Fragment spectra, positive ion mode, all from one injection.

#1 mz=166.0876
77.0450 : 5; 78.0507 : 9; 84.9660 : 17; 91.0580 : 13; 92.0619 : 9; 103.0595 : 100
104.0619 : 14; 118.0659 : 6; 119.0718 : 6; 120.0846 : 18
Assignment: Precursor loses CH2O2 to 120.0846, C2H5NO2 to 91.0580. Retention 1.0 min.

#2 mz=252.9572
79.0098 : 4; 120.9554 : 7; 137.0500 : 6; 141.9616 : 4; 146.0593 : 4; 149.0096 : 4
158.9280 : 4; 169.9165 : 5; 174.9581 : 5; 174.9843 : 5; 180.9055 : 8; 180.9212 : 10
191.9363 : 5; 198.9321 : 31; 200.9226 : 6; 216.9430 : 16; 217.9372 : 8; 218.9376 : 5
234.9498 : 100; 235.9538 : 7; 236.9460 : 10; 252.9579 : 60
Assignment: Reads as inorganic or metal-containing ion. This scan alone may not settle the call. Retention 1.1 min.

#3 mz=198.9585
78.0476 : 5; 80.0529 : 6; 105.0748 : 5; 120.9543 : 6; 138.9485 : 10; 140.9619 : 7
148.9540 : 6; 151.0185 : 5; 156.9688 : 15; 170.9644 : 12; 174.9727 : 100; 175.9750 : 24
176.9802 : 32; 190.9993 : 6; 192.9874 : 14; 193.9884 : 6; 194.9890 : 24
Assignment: Reads as inorganic or metal-containing ion. Retention 1.1 min.

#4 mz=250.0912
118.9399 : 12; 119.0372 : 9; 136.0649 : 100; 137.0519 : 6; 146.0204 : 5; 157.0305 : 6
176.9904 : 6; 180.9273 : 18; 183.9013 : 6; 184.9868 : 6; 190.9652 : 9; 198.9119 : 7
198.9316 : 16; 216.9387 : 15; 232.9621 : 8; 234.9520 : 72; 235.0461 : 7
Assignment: The ion is C10H12N5O3+. This scan alone may not settle the call. Some main peaks are unassigned, so the spectrum may be mixed. Retention 1.2 min.

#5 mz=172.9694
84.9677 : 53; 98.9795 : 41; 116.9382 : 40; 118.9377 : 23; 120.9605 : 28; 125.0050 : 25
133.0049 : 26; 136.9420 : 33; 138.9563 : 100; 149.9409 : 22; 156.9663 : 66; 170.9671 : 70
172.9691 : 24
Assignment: Reads as inorganic or metal-containing ion. Retention 1.6 min.

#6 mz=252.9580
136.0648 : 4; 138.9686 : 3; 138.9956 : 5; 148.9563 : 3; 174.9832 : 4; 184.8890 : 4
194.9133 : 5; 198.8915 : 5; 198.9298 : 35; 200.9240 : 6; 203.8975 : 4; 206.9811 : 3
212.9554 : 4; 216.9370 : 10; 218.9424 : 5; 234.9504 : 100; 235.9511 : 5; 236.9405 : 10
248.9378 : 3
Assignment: Reads as inorganic or metal-containing ion. Retention 1.6 min.

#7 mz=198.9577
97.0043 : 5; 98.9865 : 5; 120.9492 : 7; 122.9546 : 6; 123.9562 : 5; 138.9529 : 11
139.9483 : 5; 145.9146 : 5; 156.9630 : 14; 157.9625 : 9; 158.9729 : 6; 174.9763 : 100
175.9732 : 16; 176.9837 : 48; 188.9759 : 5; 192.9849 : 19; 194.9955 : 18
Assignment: Reads as inorganic or metal-containing ion. Retention 2.0 min.

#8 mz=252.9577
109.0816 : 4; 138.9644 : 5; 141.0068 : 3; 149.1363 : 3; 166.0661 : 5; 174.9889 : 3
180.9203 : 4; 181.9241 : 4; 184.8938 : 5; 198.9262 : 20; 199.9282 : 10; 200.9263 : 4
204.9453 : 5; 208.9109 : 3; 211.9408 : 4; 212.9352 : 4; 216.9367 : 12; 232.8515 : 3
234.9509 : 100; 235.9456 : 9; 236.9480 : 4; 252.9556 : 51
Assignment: Reads as inorganic or metal-containing ion. This scan alone may not settle the call. Retention 2.2 min.

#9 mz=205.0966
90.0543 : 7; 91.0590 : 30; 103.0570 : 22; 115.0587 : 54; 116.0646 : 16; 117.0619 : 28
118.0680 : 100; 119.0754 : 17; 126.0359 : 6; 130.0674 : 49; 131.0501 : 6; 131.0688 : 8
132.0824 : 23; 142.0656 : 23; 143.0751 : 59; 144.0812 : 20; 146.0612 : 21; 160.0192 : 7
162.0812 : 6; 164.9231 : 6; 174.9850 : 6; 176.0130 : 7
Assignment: Precursor loses C2H5NO2 to 130.0674. Retention 2.3 min.

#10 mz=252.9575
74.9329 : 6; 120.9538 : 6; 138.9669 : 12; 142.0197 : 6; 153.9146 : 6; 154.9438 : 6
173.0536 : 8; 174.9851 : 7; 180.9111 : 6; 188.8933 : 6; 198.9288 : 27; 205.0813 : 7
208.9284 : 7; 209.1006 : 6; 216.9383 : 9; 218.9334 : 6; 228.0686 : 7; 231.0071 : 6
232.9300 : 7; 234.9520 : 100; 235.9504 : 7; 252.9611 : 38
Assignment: Reads as inorganic or metal-containing ion. Retention 2.7 min.

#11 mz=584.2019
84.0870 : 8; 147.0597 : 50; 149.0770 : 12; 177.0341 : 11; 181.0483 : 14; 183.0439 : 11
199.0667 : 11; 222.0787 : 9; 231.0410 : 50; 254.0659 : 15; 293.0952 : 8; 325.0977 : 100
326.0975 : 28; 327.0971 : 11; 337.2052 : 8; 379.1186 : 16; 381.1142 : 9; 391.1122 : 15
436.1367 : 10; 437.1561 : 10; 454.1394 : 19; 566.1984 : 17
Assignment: Best ion formula, uncertain: C21H38N5O10S2+. Retention 2.7 min.
Assigned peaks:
- 147.0597 C5H11N2OS+
- 181.0483 C7H7N3O3+•
- 254.0659 C11H12NO6+
- 325.0977 C13H17N4O4S+
- 327.0971 C9H19N4O7S+
- 379.1186 C14H23N2O8S+
- 436.1367 C20H26N3O4S2+
- 454.1394 C18H24N5O7S+

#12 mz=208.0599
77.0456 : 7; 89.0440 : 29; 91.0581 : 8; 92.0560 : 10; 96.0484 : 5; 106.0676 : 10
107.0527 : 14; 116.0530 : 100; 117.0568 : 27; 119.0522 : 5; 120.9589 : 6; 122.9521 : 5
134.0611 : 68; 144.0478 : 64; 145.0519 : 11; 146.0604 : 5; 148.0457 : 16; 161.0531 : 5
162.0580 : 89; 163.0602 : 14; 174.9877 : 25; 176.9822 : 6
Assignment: Best ion formula, uncertain: C11H6N5+. Possibly formed in the source. Some main peaks are unassigned, so the spectrum may be mixed. Retention 2.8 min.

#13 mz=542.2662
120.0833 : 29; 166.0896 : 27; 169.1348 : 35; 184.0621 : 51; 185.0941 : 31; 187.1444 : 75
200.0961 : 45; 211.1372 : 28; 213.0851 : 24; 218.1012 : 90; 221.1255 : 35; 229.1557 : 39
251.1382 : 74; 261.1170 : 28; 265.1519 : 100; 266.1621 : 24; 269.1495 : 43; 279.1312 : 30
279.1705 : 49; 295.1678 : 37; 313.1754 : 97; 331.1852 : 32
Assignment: Likely formula C25H39N3O10 ([M+H]+, ion C25H40N3O10+). Retention 3.4 min.
Assigned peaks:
- 169.1348 C9H17N2O+
- 185.0941 C11H11N3+•
- 187.1444 C9H19N2O2+
- 229.1557 C11H21N2O3+
- 266.1621 C14H22N2O3+•
- 269.1495 C13H21N2O4+
- 279.1705 C15H23N2O3+
- 295.1678 C18H21N3O+•
- 313.1754 C15H25N2O5+
Possible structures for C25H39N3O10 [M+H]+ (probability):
- CC(C)CC(NC(=O)C(NCC(=O)C(O)C(O)C(O)CO)C(C)O)C(=O)NC(Cc1ccccc1)C(=O)O (in silico) 0.18
- CCC(C)C(NC(=O)C(NCC(=O)C(O)C(O)C(O)CO)C(C)O)C(=O)NC(Cc1ccccc1)C(=O)O (in silico) 0.03
- none of these 0.79

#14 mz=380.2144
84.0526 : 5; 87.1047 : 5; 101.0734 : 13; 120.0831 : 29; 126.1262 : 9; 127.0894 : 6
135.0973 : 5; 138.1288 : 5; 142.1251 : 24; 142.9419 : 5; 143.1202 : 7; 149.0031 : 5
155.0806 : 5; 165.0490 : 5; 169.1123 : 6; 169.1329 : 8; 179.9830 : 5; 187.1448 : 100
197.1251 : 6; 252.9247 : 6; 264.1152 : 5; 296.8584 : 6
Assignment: Likely formula C19H29N3O5 ([M+H]+, ion C19H30N3O5+). Retention 3.5 min.
Assigned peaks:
- 138.1288 C9H16N+
- 169.1329 C9H17N2O+
- 187.1448 C9H19N2O2+
Possible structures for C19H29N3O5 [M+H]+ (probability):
- Thr-Ile-Phe, CCC(C)C(NC(=O)C(N)C(C)O)C(=O)NC(Cc1ccccc1)C(=O)O 0.20
- Thr-Leu-Phe, CC(C)CC(NC(=O)C(N)C(C)O)C(=O)NC(Cc1ccccc1)C(=O)O 0.12
- Leu-Thr-Phe, CC(C)CC(N)C(=O)NC(C(=O)NC(Cc1ccccc1)C(=O)O)C(C)O 0.09
- none of these 0.59

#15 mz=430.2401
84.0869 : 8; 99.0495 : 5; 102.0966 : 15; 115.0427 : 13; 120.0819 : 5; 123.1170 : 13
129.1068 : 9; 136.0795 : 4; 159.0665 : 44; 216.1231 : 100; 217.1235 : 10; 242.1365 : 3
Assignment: Best ion formula, uncertain: C22H32N5O4+. This scan alone may not settle the call. Retention 3.8 min.
Assigned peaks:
- 115.0427 C8H5N+•
- 120.0819 C8H10N+
- 123.1170 C9H15+
- 159.0665 C8H7N4+
- 216.1231 C10H18NO4+

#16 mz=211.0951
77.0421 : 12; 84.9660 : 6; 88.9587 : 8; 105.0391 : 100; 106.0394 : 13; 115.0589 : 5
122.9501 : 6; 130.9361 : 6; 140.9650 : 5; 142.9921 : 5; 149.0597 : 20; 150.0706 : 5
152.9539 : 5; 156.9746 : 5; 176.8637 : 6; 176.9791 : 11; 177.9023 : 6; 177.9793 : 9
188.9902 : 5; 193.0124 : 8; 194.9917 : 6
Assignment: The ion is C11H15O4+. This scan alone may not settle the call. Some main peaks are unassigned, so the spectrum may be mixed. Retention 4.0 min.

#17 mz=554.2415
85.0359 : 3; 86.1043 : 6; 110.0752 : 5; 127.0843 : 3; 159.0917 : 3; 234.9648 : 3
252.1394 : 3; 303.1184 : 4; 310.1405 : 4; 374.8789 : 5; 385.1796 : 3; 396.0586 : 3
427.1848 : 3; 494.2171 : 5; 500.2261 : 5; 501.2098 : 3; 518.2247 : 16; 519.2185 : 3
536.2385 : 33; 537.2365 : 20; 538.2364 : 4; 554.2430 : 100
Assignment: Precursor loses 2 H2O to 518.2247. Retention 4.2 min.

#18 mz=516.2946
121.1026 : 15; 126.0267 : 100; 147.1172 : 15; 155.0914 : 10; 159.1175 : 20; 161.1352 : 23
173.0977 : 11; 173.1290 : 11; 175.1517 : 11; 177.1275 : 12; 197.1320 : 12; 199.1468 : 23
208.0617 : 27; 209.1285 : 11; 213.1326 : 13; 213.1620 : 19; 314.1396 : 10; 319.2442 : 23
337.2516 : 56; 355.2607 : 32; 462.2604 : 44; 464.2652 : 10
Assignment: The ion is C26H46NO7S+. This scan alone may not settle the call. Retention 4.2 min.

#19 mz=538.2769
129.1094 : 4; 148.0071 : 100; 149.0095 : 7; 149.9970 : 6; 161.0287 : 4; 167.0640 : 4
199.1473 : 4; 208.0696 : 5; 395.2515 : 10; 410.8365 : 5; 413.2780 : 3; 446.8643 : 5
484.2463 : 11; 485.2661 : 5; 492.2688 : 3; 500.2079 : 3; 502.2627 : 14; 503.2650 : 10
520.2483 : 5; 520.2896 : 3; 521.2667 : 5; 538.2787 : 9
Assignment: Likely formula C26H45NO7S ([M+Na]+, ion C26H45NNaO7S+). Class: Steroids and steroid derivatives. Retention 4.3 min.
Assigned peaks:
- 148.0071 C4H6NO3S+
- 538.2787 C26H45NNaO7S+ (precursor)

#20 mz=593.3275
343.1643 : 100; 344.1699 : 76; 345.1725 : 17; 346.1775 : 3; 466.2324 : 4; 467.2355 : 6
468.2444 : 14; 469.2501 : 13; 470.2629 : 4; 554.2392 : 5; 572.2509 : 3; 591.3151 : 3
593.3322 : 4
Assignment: Likely formula C33H44N4O6 ([M+H]+, ion C33H45N4O6+). Retention 4.5 min.
Assigned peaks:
- 343.1643 C19H23N2O4+
- 344.1699 C14H24N4O6+•
- 467.2355 C30H31N2O3+
- 469.2501 C30H33N2O3+
- 593.3322 C33H45N4O6+ (precursor)
Possible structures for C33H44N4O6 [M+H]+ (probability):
- CCC1=C(C)C(=O)NC1CC1=NC(=Cc2[nH]c(CC3NC(=O)C(CC)C3C)c(C)c2CCC(=O)O)C(CCC(=O)O)=C1C (in silico) 0.12
- CCC=C(C)C(Cc1[nH]c(C=C2N=C(CC3NC(=O)C(C)=C3CC)C(C)=C2CCC(=O)O)c(CCC(=O)O)c1C)NC=O 0.04
- none of these 0.84

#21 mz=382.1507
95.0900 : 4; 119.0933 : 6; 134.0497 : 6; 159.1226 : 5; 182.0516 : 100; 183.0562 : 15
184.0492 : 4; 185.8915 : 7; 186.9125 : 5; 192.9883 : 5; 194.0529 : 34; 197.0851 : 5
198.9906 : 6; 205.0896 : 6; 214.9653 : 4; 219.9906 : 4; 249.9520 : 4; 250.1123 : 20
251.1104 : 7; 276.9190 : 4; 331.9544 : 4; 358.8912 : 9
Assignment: Tentatively CSc1nc(NCC=C(C)C)c2ncn(C3OC(CO)C(O)C3O)c2n1 (C16H23N5O4S, [M+H]+). Retention 4.8 min.
Assigned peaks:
- 182.0516 C8H10N2OS+•
- 205.0896 C9H17O3S+
- 250.1123 C11H16N5S+
Possible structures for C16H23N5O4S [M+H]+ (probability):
- CSc1nc(NCC=C(C)C)c2ncn(C3OC(CO)C(O)C3O)c2n1 0.57
- C=C(C)CCNc1nc(SC)nc2c1ncn2C1OC(CO)C(O)C1O 0.09
- none of these 0.34

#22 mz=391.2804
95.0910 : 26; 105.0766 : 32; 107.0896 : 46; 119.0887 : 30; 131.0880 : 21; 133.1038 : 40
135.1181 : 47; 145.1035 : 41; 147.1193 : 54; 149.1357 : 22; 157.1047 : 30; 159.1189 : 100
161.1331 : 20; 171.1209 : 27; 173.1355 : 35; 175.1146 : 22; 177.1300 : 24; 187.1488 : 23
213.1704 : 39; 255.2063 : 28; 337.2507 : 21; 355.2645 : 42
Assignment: The ion is C24H39O4+. This scan alone may not settle the call. Some main peaks are unassigned, so the spectrum may be mixed. Retention 5.0 min.

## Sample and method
Species: Mus musculus
Acquired on: maXis 4G
Study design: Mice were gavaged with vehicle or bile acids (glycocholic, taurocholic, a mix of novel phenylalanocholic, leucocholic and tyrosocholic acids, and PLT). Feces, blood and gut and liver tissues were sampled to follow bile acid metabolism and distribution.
This injection: material: colon; treatment: PLT bile acid gavage; extract: methanol-water (7:3)
Dataset: Bile acids gavage experiment
